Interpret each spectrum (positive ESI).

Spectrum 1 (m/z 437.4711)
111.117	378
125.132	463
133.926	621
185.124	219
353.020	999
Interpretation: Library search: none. No confident formula. Fragments with one fitting formula: 125.132 C9H17+, 111.117 C8H15+. Retention time: 409 s. Energy setting: 20.

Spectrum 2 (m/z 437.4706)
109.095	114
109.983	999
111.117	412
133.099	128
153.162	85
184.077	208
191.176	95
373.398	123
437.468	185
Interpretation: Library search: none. No confident formula. Fragments with one fitting formula: 153.162 C11H21+, 111.117 C8H15+. Retention time: 411 s. Energy setting: 20.

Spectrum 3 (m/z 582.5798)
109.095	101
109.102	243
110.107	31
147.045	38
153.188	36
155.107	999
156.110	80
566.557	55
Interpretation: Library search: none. Tentative formulas, best first: C37H76NO3+ (56% of fragment height). If right, neutral C37H75NO3, [M+H]+. If C37H76NO3+: fragments: 155.107 C9H15O2+, 109.102 C8H13+. Retention time: 413 s. Energy setting: 20.

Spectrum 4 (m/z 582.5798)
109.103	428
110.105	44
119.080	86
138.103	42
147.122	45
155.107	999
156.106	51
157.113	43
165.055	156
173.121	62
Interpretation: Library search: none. Tentative formulas, best first: C37H76NO3+ (50% of fragment height). If right, neutral C37H75NO3, [M+H]+. If C37H76NO3+: fragments: 155.107 C9H15O2+, 109.103 C8H13+. Retention time: 413 s. Energy setting: 20.

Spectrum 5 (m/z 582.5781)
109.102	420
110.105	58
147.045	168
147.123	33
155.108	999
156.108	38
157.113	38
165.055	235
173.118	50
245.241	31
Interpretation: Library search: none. Tentative formulas, best first: C37H76NO3+ (64% of fragment height). If right, neutral C37H75NO3, [M+H]+. If C37H76NO3+: fragment formulas: 173.118 C9H17O3+, 155.108 C9H15O2+, 109.102 C8H13+. Retention time: 414 s. Energy setting: 20.

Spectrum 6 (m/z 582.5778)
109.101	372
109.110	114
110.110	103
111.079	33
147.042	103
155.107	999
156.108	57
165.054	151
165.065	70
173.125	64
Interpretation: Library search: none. Tentative formulas, best first: C37H76NO3+ (49% of fragment height). If right, neutral C37H75NO3, [M+H]+. If C37H76NO3+: fragments: 155.107 C9H15O2+, 109.101 C8H13+. Retention time: 414 s. Energy setting: 20.

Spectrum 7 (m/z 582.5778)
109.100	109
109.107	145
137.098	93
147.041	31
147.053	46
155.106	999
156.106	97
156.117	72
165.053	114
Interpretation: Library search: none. Tentative formulas, best first: C37H76NO3+ (40% of fragment height). Retention time: 414 s. Energy setting: 20.

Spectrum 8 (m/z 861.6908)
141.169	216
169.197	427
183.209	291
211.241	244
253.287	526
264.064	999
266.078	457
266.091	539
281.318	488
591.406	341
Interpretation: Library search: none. No confident formula. Fragments with one fitting formula: 169.197 C12H25+. Retention time: 416 s. Energy setting: 20.

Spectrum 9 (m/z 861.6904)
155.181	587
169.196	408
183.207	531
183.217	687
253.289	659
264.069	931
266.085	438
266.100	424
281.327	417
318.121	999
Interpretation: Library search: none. No confident formula. Fragments with one fitting formula: 169.196 C12H25+, 155.181 C11H23+. Retention time: 416 s. Energy setting: 20.

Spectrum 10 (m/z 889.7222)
135.114	103
169.197	120	C12H25+
261.218	108
281.317	138	C20H41+
397.378	94
595.467	999	C39H63O4+
596.456	154
596.486	155
597.466	118
889.709	177
Interpretation: Best ion formula, uncertain: C58H97O6+. Retention time: 427 s. Energy setting: 20.

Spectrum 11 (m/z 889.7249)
169.195	622	C12H25+
197.225	632	C14H29+
214.088	390
264.175	272
281.321	999	C20H41+
282.326	345
591.424	249
592.397	270
595.489	231	C36H67O6+
596.455	211
Interpretation: Best ion formula, uncertain: C58H97O6+. Retention time: 438 s. Energy setting: 20.

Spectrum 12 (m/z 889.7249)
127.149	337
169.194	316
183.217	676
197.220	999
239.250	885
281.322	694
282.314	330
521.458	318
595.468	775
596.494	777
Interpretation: Best ion formula, uncertain: C58H97O6+. This scan alone may not settle the call. Some main peaks are unassigned, so the spectrum may be mixed. Retention time: 438 s. Energy setting: 20.

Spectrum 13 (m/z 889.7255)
141.164	190	C10H21+
155.176	216
213.093	443	C14H13O2+
253.288	512	C18H37+
281.303	173
281.321	999	C20H41+
282.321	361
309.355	192
595.473	209	C39H63O4+
597.485	248	C39H65O4+
Interpretation: Best ion formula, uncertain: C58H97O6+. Retention time: 439 s. Energy setting: 20.

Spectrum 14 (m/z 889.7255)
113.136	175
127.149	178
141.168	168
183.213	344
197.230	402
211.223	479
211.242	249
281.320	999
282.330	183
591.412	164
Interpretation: Best ion formula, uncertain: C58H97O6+. This scan alone may not settle the call. Some main peaks are unassigned, so the spectrum may be mixed. Retention time: 439 s. Energy setting: 20.

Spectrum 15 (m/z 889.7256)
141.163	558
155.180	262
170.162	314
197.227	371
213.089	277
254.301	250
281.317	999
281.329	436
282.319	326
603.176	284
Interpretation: Best ion formula, uncertain: C58H97O6+. This scan alone may not settle the call. Some main peaks are unassigned, so the spectrum may be mixed. Retention time: 439 s. Energy setting: 20.

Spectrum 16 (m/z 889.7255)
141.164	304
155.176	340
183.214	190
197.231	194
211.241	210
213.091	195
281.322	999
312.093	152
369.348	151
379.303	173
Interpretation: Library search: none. No confident formula. Fragments with one fitting formula: 141.164 C10H21+. Retention time: 440 s. Energy setting: 20.

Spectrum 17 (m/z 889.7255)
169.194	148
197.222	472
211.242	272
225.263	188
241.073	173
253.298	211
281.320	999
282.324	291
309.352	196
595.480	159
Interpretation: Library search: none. No confident formula. Fragments with one fitting formula: 169.194 C12H25+. Retention time: 440 s. Energy setting: 20.

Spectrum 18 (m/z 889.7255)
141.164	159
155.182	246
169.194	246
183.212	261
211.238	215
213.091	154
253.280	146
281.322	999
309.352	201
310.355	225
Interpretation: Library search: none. No confident formula. Fragments with one fitting formula: 169.194 C12H25+, 141.164 C10H21+. Retention time: 441 s. Energy setting: 20.

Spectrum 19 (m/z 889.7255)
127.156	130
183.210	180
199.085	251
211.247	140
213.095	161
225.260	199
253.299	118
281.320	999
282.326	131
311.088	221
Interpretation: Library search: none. No confident formula. Retention time: 441 s. Energy setting: 20.

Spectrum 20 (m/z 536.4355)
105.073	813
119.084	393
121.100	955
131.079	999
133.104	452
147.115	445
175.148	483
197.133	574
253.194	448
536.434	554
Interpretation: Best ion formula, uncertain: C40H55+. The selected precursor is its M+1 isotope peak. Retention time: 444 s. Energy setting: 20.

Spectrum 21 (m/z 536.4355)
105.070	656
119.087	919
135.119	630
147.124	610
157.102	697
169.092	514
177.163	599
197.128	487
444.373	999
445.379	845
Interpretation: Best ion formula, uncertain: C40H55+. The selected precursor is its M+1 isotope peak. Retention time: 445 s. Energy setting: 20.

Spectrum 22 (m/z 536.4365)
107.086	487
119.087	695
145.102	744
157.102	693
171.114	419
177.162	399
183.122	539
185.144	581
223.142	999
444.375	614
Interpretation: Best ion formula, uncertain: C40H55+. The selected precursor is its M+1 isotope peak. Retention time: 445 s. Energy setting: 20.

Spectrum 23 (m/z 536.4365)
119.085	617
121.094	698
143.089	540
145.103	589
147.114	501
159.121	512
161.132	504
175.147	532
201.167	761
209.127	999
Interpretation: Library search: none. No confident formula. Retention time: 445 s. Energy setting: 20.

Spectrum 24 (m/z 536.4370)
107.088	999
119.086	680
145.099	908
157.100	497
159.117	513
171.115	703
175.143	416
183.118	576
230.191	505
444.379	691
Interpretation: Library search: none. No confident formula. Retention time: 446 s. Energy setting: 20.

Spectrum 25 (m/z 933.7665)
147.053	999
165.032	438
165.040	370	C5H9O6+
175.145	383	C8H19N2O2+
199.070	506	C8H11N2O4+
280.225	657	C17H30NO2+
281.323	794	C20H41+
335.266	397
445.363	753
579.425	493
Interpretation: Best ion formula, uncertain: C59H101N2O6+. This ion alone may not settle the call. Estimated probability 0.76. Retention time: 447 s. Energy setting: 20.

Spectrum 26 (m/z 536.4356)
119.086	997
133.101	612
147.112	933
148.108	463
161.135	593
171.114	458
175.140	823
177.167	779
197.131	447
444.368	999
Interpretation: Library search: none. No confident formula. Fragments with one fitting formula: 119.086 C9H11+. Retention time: 447 s. Energy setting: 20.

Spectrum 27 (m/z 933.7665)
165.035	283
165.049	339	C4H9N2O5+
213.091	240	C14H13O2+
225.249	171
278.227	124
281.309	155
281.329	294
309.355	155
917.742	999	C58H97N2O6+ (CH4 lost)
918.756	542
Interpretation: Best ion formula, uncertain: C59H101N2O6+. This ion alone may not settle the call. Estimated probability 0.82. Retention time: 448 s. Energy setting: 20.

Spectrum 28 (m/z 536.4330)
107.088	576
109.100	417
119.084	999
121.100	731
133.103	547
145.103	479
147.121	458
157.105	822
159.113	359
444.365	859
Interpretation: Best ion formula, uncertain: C40H55+. The selected precursor is its M+1 isotope peak. Retention time: 449 s. Energy setting: 20.

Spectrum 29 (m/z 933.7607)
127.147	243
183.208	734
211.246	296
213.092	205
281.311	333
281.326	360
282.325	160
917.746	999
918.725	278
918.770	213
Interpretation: The ion is C59H101N2O6+. This ion alone may not settle the call. Some main peaks are unassigned, so the spectrum may be mixed. Retention time: 449 s. Energy setting: 20.

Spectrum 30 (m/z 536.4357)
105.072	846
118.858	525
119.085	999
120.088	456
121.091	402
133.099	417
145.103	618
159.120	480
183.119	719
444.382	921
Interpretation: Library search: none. No confident formula. Retention time: 450 s. Energy setting: 20.

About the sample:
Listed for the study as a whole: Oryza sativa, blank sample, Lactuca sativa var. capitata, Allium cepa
Instrument: Waters Xevo G2 Q-Tof
Sample: tissue: calyx; organism: Fragaria x ananassa
Data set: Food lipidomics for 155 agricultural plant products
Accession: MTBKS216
